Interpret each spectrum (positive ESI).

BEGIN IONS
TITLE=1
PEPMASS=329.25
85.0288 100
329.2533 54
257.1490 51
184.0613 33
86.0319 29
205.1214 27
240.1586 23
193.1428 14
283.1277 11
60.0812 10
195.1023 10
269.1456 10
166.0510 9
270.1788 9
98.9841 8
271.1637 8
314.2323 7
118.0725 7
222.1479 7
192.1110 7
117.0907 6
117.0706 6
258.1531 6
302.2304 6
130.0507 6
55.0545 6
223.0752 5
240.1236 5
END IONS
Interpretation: Small ions: 117.0907 C6H13O2+, 85.0288 C4H5O2+, 60.0812 C3H10N+, 55.0545 C4H7+. Often a marker: 85.0288 (the acylcarnitine marker); isomers are possible. RT = 4.5 min

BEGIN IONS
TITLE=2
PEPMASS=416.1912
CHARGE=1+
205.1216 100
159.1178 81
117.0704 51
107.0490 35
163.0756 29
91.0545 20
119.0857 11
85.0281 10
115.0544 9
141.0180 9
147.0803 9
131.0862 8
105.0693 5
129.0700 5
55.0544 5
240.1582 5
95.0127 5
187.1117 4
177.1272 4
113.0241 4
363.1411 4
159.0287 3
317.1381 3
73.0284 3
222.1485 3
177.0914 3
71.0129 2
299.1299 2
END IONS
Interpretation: Small ions: 141.0180 C6H5O4+, 119.0857 C9H11+, 117.0704 C9H9+, 115.0544 C9H7+, 107.0490 C7H7O+, 91.0545 C7H7+, 85.0281 C4H5O2+. Often a marker: 91.0545 (benzyl or tropylium); isomers are possible. RT = 4.6 min

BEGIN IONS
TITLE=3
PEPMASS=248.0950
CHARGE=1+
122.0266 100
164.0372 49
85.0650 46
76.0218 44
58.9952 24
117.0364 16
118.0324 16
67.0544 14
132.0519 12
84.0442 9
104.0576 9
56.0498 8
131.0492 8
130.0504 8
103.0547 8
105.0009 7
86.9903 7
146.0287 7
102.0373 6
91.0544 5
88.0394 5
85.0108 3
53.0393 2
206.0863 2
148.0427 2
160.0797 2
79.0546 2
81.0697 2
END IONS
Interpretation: Small ions: 130.0504 C5H8NO3+, 103.0547 C8H7+, 91.0544 C7H7+, 85.0650 C5H9O+, 84.0442 C4H6NO+, 67.0544 C5H7+, 56.0498 C3H6N+. RT = 4.5 min

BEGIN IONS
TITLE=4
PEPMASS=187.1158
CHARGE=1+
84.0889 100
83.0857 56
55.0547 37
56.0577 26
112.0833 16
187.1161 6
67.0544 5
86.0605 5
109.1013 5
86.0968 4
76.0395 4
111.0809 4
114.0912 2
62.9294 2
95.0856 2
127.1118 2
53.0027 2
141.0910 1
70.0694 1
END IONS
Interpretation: Small ions: 83.0857 C6H11+, 67.0544 C5H7+, 55.0547 C4H7+. RT = 4.6 min

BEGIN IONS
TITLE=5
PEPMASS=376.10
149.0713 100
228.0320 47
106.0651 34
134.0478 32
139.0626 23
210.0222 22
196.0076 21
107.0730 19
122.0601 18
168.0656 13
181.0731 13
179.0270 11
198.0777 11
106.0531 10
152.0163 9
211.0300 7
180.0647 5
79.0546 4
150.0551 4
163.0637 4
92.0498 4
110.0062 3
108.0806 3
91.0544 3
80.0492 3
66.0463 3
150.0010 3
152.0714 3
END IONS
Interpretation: Small ions: 168.0656 C8H10NO3+, 122.0601 C7H8NO+, 106.0651 C7H8N+. RT = 4.4 min

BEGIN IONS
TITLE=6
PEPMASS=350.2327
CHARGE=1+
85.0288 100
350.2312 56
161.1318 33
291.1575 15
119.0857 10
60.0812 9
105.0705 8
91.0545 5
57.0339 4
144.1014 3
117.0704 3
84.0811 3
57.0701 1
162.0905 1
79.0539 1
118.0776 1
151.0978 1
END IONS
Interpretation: Small ions: 119.0857 C9H11+, 91.0545 C7H7+, 85.0288 C4H5O2+, 60.0812 C3H10N+. Often a marker: 85.0288 (the acylcarnitine marker); isomers are possible. RT = 4.5 min

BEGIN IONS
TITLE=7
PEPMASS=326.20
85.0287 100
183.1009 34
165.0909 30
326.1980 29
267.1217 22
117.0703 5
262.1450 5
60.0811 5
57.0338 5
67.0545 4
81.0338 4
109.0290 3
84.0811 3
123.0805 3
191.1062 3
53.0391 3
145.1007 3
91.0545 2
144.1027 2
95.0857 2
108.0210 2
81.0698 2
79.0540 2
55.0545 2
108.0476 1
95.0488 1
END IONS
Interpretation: Small ions: 117.0703 C9H9+, 85.0287 C4H5O2+. Often a marker: 85.0287 (the acylcarnitine marker); isomers are possible. RT = 4.6 min

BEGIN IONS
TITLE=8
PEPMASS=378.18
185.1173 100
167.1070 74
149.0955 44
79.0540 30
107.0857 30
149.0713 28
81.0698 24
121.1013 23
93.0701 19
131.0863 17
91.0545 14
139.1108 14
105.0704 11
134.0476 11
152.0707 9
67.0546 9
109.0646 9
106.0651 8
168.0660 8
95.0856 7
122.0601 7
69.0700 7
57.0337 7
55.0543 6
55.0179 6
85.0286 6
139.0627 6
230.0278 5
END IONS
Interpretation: Small ions: 168.0660 C8H10NO3+, 167.1070 C10H15O2+, 152.0707 C8H10NO2+, 122.0601 C7H8NO+, 121.1013 C9H13+, 109.0646 C7H9O+, 107.0857 C8H11+, 106.0651 C7H8N+, 105.0704 C8H9+, 95.0856 C7H11+, 93.0701 C7H9+, 91.0545 C7H7+, 85.0286 C4H5O2+, 81.0698 C6H9+, 79.0540 C6H7+, 69.0700 C5H9+, 67.0546 C5H7+, 57.0337 C3H5O+, 55.0543 C4H7+, 55.0179 C3H3O+. RT = 4.5 min

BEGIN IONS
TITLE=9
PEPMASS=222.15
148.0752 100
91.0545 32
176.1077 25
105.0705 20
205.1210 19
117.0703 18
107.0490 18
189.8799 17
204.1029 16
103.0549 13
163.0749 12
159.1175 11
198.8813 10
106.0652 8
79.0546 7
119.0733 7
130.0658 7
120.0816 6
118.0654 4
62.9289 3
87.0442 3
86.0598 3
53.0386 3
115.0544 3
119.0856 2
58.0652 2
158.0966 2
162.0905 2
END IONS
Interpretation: Small ions: 117.0703 C9H9+, 107.0490 C7H7O+, 106.0652 C7H8N+, 91.0545 C7H7+, 79.0546 C6H7+. Often a marker: 91.0545 (benzyl or tropylium); isomers are possible. RT = 4.5 min

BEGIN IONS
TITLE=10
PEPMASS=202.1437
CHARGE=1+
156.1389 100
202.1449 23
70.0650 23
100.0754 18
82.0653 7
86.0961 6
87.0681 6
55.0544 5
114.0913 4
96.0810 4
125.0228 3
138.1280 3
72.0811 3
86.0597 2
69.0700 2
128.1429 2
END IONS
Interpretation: Small ions: 100.0754 C5H10NO+, 86.0961 C5H12N+, 82.0653 C5H8N+, 70.0650 C4H8N+, 55.0544 C4H7+. Often a marker: 70.0650 (proline immonium); isomers are possible. RT = 4.6 min

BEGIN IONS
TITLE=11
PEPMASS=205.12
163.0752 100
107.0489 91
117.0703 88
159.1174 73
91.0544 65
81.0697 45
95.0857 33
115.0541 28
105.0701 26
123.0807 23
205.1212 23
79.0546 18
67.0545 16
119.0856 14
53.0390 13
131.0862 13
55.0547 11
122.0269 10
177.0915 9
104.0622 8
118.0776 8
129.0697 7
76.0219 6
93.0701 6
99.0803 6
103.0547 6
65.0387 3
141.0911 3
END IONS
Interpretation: Small ions: 129.0697 C10H9+, 123.0807 C8H11O+, 99.0803 C6H11O+, 95.0857 C7H11+, 93.0701 C7H9+, 81.0697 C6H9+, 79.0546 C6H7+, 67.0545 C5H7+, 55.0547 C4H7+, 53.0390 C4H5+. RT = 4.4 min

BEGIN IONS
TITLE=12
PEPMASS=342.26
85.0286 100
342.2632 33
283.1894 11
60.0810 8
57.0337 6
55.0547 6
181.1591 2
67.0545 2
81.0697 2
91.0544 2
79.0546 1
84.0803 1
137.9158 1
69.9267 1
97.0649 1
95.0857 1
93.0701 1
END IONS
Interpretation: Small ions: 85.0286 C4H5O2+, 60.0810 C3H10N+, 57.0337 C3H5O+, 55.0547 C4H7+. Often a marker: 85.0286 (the acylcarnitine marker); isomers are possible. RT = 4.4 min

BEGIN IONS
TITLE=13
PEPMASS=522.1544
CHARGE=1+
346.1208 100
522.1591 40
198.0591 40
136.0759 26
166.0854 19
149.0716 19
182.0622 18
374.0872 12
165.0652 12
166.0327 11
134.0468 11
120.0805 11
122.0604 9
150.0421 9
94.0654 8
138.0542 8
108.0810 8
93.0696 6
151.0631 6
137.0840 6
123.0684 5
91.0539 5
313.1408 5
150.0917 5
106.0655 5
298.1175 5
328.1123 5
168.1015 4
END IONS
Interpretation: Small ions: 150.0917 C9H12NO+, 136.0759 C8H10NO+, 122.0604 C7H8NO+, 120.0805 C8H10N+, 108.0810 C7H10N+, 94.0654 C6H8N+, 93.0696 C7H9+, 91.0539 C7H7+. Often a marker: 136.0759 (tyrosine immonium); isomers are possible. RT = 4.6 min

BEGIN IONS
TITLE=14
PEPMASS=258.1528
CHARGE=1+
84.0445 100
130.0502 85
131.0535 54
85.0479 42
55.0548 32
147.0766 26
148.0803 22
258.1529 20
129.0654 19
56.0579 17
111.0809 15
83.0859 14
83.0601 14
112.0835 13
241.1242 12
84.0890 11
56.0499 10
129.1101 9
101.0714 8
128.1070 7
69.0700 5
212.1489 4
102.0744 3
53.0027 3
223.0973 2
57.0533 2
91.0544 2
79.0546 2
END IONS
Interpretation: Likely formula C12H20N2O4 ([M+H]+, ion C12H21N2O4+). Likely class: Carboxylic acids and derivatives. The selected precursor is its M+1 isotope peak. (p = 0.77). RT = 4.5 min

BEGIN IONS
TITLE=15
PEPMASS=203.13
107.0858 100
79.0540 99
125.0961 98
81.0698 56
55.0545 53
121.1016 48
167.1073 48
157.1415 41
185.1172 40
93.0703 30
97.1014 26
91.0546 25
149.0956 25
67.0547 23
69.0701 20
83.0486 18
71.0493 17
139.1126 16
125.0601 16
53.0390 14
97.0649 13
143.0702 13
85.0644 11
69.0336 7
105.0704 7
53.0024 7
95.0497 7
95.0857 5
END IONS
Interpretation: Small ions: 125.0961 C8H13O+, 97.1014 C7H13+, 95.0857 C7H11+, 81.0698 C6H9+, 69.0701 C5H9+, 55.0545 C4H7+, 53.0390 C4H5+. RT = 4.6 min

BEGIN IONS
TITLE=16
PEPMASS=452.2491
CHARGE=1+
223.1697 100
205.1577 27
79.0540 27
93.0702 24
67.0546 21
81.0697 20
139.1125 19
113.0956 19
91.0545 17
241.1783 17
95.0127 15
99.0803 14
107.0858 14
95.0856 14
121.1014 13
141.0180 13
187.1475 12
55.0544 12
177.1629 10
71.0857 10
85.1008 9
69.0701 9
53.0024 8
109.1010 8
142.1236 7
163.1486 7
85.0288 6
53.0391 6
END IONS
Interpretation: Small ions: 163.1486 C12H19+, 141.0180 C6H5O4+, 121.1014 C9H13+, 109.1010 C8H13+, 107.0858 C8H11+, 99.0803 C6H11O+, 95.0856 C7H11+, 95.0127 C5H3O2+, 93.0702 C7H9+, 91.0545 C7H7+, 85.1008 C6H13+, 85.0288 C4H5O2+, 81.0697 C6H9+, 79.0540 C6H7+, 71.0857 C5H11+, 69.0701 C5H9+, 67.0546 C5H7+, 55.0544 C4H7+. Often a marker: 91.0545 (benzyl or tropylium); isomers are possible. RT = 4.6 min

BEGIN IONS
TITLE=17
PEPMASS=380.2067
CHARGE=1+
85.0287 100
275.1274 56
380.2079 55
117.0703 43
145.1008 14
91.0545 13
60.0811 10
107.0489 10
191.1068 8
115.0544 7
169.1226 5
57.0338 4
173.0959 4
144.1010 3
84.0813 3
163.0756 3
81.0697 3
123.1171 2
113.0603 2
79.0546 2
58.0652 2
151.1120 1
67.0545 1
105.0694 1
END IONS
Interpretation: Small ions: 169.1226 C10H17O2+, 145.1008 C11H13+, 117.0703 C9H9+, 115.0544 C9H7+, 107.0489 C7H7O+, 91.0545 C7H7+, 85.0287 C4H5O2+, 60.0811 C3H10N+. Often a marker: 85.0287 (the acylcarnitine marker); isomers are possible. RT = 4.6 min

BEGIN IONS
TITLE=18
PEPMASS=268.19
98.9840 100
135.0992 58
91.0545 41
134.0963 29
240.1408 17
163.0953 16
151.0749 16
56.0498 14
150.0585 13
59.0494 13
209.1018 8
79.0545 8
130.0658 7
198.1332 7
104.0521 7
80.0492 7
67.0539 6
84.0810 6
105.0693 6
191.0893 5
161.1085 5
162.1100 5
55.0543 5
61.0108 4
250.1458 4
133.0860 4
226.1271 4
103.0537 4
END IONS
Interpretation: Small ions: 134.0963 C9H12N+, 91.0545 C7H7+, 84.0810 C5H10N+, 80.0492 C5H6N+, 79.0545 C6H7+, 67.0539 C5H7+, 59.0494 C3H7O+, 56.0498 C3H6N+. Often a marker: 91.0545 (benzyl or tropylium); isomers are possible. RT = 4.5 min

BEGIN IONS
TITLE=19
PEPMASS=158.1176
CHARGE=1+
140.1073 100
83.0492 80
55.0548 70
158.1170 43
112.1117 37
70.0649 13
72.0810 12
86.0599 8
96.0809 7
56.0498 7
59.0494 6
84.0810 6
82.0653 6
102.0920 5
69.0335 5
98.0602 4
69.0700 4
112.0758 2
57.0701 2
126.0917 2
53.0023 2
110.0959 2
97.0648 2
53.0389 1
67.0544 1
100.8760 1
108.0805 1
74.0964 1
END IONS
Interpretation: Small ions: 140.1073 C8H14NO+, 112.1117 C7H14N+, 96.0809 C6H10N+, 86.0599 C4H8NO+, 84.0810 C5H10N+, 83.0492 C5H7O+, 82.0653 C5H8N+, 72.0810 C4H10N+, 70.0649 C4H8N+, 69.0335 C4H5O+, 59.0494 C3H7O+, 56.0498 C3H6N+. RT = 4.7 min

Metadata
Organism or sample type: Homo sapiens
Mass spectrometer: Q Exactive
Study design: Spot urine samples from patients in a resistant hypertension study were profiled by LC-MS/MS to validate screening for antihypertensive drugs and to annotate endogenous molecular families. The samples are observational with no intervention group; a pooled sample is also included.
Material: urine
Method: pHILIC, Q Exactive, positive mode MS/MS
Clinical group: resistant hypertension patients
Extract: chloroform/methanol/water (1:3:1)
Smoking: NonSmoker
Project: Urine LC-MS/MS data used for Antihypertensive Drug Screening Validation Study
